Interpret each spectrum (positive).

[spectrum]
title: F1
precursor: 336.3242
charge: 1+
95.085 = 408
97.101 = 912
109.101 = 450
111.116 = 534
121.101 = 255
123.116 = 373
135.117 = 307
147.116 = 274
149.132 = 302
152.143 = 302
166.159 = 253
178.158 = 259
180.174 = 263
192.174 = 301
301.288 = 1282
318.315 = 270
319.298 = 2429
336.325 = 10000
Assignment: A weak lead: FA 22:2 amide, C22H41NO, [M+H]+. (p = 0.72). Retention 1779 s.
Annotated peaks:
  95.085: C7H11+
  97.101: C7H13+
  109.101: C8H13+
  111.116: C8H15+
  121.101: C9H13+
  123.116: C9H15+
  135.117: C10H15+
  147.116: C11H15+
  149.132: C11H17+
  152.143: C10H18N+
  166.159: C11H20N+
  178.158: C12H20N+
  180.174: C12H22N+
  192.174: C13H22N+
  301.288: C22H37+ (loss of H2O + NH3)
  318.315: C22H40N+ (loss of H2O)
  319.298: C22H39O+ (loss of NH3)
  336.325: precursor

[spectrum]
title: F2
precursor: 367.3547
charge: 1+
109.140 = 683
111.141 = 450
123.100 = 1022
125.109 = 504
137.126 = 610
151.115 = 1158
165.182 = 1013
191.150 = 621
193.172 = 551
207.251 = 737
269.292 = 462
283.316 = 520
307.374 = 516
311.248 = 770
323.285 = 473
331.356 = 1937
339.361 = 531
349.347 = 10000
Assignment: Best ion formula, uncertain: C24H47O2+. Retention 1774 s.

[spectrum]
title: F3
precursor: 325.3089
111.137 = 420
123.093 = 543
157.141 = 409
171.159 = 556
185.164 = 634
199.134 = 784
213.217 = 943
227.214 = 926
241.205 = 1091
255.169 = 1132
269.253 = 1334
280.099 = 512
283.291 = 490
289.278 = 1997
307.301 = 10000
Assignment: The ion is C21H41O2+. This scan alone may not settle the call. Retention 1773 s.

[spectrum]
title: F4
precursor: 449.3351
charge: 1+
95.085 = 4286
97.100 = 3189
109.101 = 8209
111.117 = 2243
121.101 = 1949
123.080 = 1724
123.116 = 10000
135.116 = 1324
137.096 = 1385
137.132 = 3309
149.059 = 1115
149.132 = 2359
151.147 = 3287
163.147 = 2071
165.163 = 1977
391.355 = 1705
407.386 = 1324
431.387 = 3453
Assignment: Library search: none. Formula candidates: C26H45N2O4+, score 0.67. Top candidate: [M+H]+ of C26H44N2O4. Under C26H45N2O4+: fragment formulas: 165.163 C12H21+, 163.147 C12H19+, 151.147 C11H19+, 149.132 C11H17+, 149.059 C9H9O2+, 137.132 C10H17+, 137.096 C9H13O+, 135.116 C10H15+, 123.116 C9H15+, 123.080 C8H11O+, 121.101 C9H13+, 111.117 C8H15+, 109.101 C8H13+, 97.100 C7H13+, 95.085 C7H11+. Retention 1884 s.

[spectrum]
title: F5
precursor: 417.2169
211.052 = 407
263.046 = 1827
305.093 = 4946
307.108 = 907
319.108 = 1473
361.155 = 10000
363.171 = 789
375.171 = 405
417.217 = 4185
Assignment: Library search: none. Formula candidates: C24H34O4P+, score 0.47. Losses from the precursor: C4H8 to 361.155. Retention 1767 s.

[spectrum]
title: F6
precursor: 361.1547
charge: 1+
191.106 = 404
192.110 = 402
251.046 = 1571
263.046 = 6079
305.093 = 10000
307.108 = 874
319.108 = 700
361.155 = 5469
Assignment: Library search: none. Formula candidates: C20H26O4P+, score 0.80; C21H26ClO3+, score 0.13. Top candidate: [M+H]+ of C20H25O4P. Under C20H26O4P+: fragments: 319.108 C17H20O4P+, 307.108 C16H20O4P+, 305.093 C16H18O4P+, 263.046 C13H12O4P+, 251.046 C12H12O4P+. Losses from the precursor: C4H8 to 305.093. Retention 1790 s.

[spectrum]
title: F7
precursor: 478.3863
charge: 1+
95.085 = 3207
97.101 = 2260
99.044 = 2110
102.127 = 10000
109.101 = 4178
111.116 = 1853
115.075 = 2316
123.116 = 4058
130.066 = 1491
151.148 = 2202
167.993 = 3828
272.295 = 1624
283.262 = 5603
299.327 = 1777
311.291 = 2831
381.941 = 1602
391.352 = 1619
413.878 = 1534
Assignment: Best ion formula, uncertain: C29H52NO4+. (p = 0.69). Retention 1826 s.
Annotated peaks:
  95.085: C7H11+
  97.101: C7H13+
  99.044: C5H7O2+
  102.127: C6H16N+
  109.101: C8H13+
  111.116: C8H15+
  115.075: C6H11O2+
  123.116: C9H15+
  151.148: C11H19+
  272.295: C17H38NO+
  283.262: C18H35O2+

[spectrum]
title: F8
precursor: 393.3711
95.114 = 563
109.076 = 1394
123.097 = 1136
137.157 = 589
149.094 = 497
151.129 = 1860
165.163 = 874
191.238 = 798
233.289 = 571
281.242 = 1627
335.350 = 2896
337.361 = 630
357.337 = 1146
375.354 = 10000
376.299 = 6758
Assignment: Best ion formula, uncertain: C26H49O2+. Some main peaks are unassigned, so the spectrum may be mixed. Retention 1808 s.

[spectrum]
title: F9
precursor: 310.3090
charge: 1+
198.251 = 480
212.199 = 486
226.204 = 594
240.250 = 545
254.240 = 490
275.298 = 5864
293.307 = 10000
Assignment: Best ion formula, uncertain: C20H40NO+. (p = 0.80). Retention 1765 s.

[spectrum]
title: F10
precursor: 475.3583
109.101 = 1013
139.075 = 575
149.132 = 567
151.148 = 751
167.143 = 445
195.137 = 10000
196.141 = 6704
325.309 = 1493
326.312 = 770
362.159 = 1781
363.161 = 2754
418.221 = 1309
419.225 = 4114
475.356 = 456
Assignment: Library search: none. No confident formula. Small ions: 151.148 C11H19+, 149.132 C11H17+, 109.101 C8H13+. Retention 1799 s.

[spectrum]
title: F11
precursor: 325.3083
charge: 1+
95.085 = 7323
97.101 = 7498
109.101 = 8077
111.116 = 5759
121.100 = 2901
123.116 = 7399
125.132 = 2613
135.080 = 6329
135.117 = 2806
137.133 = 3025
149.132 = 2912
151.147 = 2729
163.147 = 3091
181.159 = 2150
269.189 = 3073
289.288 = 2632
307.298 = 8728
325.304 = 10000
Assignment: Ion C21H41O2+, likely [M+H]+ of C21H40O2; structure open. Likely class: Fatty Acyls. (p = 0.90). Retention 1837 s.
Annotated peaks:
  95.085: C7H11+
  97.101: C7H13+
  109.101: C8H13+
  111.116: C8H15+
  121.100: C9H13+
  123.116: C9H15+
  125.132: C9H17+
  135.117: C10H15+
  137.133: C10H17+
  149.132: C11H17+
  151.147: C11H19+
  163.147: C12H19+
  181.159: C12H21O+
  289.288: C21H37+ (loss of 2 H2O)
  307.298: C21H39O+ (loss of H2O)

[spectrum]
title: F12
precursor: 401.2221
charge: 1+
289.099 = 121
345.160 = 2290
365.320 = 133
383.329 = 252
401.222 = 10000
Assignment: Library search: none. Formula candidates: C24H34O3P+, score 0.10. Losses from the precursor: C4H8 to 345.160. Retention 1852 s.

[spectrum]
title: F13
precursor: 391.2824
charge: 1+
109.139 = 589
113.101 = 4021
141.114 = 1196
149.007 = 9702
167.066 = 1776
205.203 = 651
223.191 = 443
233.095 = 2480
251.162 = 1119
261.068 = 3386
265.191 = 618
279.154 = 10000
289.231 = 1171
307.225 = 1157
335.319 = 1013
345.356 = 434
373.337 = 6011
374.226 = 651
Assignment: Best ion formula, uncertain: C24H39O4+. Some main peaks are unassigned, so the spectrum may be mixed. Retention 1758 s.

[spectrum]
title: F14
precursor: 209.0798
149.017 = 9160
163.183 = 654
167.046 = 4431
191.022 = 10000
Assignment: The ion is C11H13O4+. This scan alone may not settle the call. Some main peaks are unassigned, so the spectrum may be mixed. Retention 1841 s.

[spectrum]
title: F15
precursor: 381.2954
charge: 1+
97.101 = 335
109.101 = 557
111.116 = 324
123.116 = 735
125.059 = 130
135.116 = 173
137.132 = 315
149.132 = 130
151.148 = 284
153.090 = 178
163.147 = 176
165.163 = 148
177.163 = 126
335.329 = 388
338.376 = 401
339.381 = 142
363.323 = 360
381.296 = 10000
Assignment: Best ion formula, uncertain: C21H42NaO4+. (p = 0.78). Retention 1815 s.
Annotated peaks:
  97.101: C7H13+
  109.101: C8H13+
  111.116: C8H15+
  123.116: C9H15+
  125.059: C7H9O2+
  135.116: C10H15+
  137.132: C10H17+
  149.132: C11H17+
  151.148: C11H19+
  153.090: C9H13O2+
  163.147: C12H19+
  165.163: C12H21+
  177.163: C13H21+
  381.296: precursor

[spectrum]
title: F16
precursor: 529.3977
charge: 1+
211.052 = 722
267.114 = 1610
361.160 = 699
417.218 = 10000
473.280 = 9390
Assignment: Best ion formula, uncertain: C32H53N2O4+. This ion alone may not settle the call. Some main peaks are unassigned, so the spectrum may be mixed. Retention 1756 s.

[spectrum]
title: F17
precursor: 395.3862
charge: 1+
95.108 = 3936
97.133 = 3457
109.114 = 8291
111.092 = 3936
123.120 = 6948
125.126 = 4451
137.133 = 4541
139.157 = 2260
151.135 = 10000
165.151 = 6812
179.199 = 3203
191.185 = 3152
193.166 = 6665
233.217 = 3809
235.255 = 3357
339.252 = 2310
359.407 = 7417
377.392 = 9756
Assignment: The ion is C26H51O2+. This scan alone may not settle the call. Some main peaks are unassigned, so the spectrum may be mixed. Retention 1796 s.

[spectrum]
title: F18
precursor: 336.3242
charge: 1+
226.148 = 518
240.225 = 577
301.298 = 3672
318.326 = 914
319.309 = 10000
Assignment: The ion is C22H42NO+. This scan alone may not settle the call. Some main peaks are unassigned, so the spectrum may be mixed. Retention 1849 s.

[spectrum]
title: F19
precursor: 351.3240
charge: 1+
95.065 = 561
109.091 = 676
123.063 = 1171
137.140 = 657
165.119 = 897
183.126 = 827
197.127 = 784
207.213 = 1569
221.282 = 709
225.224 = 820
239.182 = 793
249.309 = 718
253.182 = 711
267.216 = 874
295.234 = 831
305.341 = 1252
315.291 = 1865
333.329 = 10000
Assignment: The ion is C23H43O2+. This scan alone may not settle the call. Some main peaks are unassigned, so the spectrum may be mixed. Retention 1871 s.

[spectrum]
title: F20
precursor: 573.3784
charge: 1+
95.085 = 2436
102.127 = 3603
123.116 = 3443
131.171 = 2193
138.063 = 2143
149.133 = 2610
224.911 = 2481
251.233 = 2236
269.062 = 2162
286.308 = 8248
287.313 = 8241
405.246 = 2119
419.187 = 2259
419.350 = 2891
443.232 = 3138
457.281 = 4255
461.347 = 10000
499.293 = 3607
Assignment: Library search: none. No confident formula. Small ions: 123.116 C9H15+, 102.127 C6H16N+, 95.085 C7H11+. Retention 1817 s.

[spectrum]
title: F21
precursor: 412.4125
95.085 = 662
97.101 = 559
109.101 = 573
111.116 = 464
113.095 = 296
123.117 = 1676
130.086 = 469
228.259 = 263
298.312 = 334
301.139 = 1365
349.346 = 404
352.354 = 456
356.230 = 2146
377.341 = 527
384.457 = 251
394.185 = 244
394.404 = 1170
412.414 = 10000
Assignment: Best ion formula, uncertain: C26H54NO2+. This scan alone may not settle the call. (p = 0.74). Retention 1768 s.
Annotated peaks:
  95.085: C7H11+
  97.101: C7H13+
  109.101: C8H13+
  111.116: C8H15+
  113.095: C7H13O+
  123.117: C9H15+
  130.086: C6H12NO2+
  349.346: C24H45O+ (loss of C2H9NO)
  352.354: C23H46NO+ (loss of C3H8O)
  394.404: C26H52NO+ (loss of H2O)
  412.414: precursor

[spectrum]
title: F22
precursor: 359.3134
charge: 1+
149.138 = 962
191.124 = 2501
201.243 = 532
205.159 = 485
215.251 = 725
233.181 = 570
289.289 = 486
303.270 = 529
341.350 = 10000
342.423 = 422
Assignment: The ion is C21H43O4+. This scan alone may not settle the call. Retention 1850 s.

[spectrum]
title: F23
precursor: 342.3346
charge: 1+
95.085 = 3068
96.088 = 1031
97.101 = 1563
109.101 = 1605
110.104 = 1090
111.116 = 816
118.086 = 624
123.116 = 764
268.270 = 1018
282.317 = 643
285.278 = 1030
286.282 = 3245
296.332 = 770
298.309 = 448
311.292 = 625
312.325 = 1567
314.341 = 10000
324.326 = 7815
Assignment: Best ion formula, uncertain: C21H44NO2+. (p = 0.51). Retention 1861 s.
Annotated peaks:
  95.085: C7H11+
  97.101: C7H13+
  109.101: C8H13+
  111.116: C8H15+
  118.086: C5H12NO2+
  123.116: C9H15+
  285.278: C18H37O2+ (loss of C3H7N)
  298.309: C19H40NO+ (loss of C2H4O)
  311.292: C20H39O2+ (loss of CH5N)
  312.325: C20H42NO+ (loss of CH2O)
  314.341: C20H44NO+ (loss of CO)
  324.326: C21H42NO+ (loss of H2O)

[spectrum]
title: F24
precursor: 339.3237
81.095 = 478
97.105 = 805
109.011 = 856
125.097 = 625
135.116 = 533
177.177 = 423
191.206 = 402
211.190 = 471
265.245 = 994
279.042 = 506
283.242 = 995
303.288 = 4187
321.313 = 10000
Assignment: Likely the lipid FA 22:1 (C22H42O2, [M+H]+). (p = 0.89). Retention 1776 s.
Annotated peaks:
  135.116: C10H15+
  321.313: C22H41O+ (loss of H2O)

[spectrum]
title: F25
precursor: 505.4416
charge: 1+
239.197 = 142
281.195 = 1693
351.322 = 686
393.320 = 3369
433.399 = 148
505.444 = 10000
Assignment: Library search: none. Formula candidates: C29H61O6+, score 0.13. Retention 1781 s.

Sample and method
Species: Homo sapiens
Mass spectrometer: LTQ Orbitrap Velos
Study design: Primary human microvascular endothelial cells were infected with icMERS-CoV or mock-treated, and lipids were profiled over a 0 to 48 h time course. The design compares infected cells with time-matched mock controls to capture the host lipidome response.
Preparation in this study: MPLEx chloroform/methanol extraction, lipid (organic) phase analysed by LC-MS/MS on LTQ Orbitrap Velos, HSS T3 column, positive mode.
Run details: material: primary human microvascular endothelial cells; method: lipidomics, positive mode, HSS T3 column, LTQ Orbitrap Velos; treatment: icMERS-CoV infection; time: 12 h; extract: MPLEx chloroform phase (lipids)
Study: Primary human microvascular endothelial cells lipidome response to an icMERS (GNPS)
